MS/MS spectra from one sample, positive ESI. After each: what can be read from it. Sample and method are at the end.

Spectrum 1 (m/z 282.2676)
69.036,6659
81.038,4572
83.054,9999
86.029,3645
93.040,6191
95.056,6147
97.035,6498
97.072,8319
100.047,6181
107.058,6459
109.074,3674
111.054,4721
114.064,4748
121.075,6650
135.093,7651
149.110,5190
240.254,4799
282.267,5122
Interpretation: No confident formula. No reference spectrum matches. Eluted at 4.5 min.

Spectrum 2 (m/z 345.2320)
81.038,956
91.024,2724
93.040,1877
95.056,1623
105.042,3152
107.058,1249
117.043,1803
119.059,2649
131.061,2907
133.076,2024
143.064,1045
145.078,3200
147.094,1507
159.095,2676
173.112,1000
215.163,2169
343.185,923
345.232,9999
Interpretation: Small ions: 133.076 C8H9N2+, 131.061 C8H7N2+. No confident formula. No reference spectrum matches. Eluted at 4.5 min.

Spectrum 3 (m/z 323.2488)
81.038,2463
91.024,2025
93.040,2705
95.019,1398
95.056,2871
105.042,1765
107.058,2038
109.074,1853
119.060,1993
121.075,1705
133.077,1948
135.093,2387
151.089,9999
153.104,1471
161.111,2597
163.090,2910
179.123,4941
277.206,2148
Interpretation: Precursor loses C2H6O to 277.206. No confident formula. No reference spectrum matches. Eluted at 4.5 min.

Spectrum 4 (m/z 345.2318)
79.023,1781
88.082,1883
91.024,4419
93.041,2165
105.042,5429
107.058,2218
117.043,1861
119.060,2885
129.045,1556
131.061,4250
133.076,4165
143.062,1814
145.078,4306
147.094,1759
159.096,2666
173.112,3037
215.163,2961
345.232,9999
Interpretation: Small ions: 133.076 C8H9N2+, 131.061 C8H7N2+, 129.045 C8H5N2+, 119.060 C7H7N2+. No confident formula. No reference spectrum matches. Eluted at 4.5 min.

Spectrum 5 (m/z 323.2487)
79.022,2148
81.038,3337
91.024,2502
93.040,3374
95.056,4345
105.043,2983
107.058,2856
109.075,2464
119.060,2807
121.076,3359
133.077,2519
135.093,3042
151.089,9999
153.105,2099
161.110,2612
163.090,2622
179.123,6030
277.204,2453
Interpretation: Small ions: 121.076 C7H9N2+. No confident formula. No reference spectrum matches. Eluted at 4.5 min.

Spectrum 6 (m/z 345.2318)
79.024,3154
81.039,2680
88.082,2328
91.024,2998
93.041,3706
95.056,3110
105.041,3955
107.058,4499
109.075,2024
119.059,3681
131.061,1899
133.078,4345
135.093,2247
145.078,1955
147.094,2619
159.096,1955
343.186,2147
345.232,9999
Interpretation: No confident formula. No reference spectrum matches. Eluted at 4.5 min.

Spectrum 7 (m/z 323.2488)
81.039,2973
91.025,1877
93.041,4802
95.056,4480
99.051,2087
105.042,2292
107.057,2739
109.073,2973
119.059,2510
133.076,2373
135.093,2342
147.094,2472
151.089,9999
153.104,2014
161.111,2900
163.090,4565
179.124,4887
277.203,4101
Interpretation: Small ions: 133.076 C8H9N2+. No confident formula. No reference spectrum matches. Eluted at 4.5 min.

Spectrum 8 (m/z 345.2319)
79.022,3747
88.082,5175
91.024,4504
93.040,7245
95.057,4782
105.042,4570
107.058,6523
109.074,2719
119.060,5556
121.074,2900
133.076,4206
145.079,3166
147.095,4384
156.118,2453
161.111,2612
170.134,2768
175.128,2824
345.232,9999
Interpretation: Small ions: 133.076 C8H9N2+, 119.060 C7H7N2+. No confident formula. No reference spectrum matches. Eluted at 4.6 min.

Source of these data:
Sample origin: Lyngbya sp.
Acquired on: impact HD
Study design: Crude extracts of field-collected -cultured Moorena bouillonii and related Lyngbya cyanobacteria from many tropical sites were profiled by LC-MS/MS for molecular networking. Samples include QC and analysis blanks; sites include shrimp-associated and non-associated collections.
Sample: material: cyanobacterial biomass; latitude and longitude as deposited: 5.89 N, 162.10 W; extract: dichloromethane-methanol (2:1); setting: Palmyra Atoll
Data set: Moorena bouillonii extracts
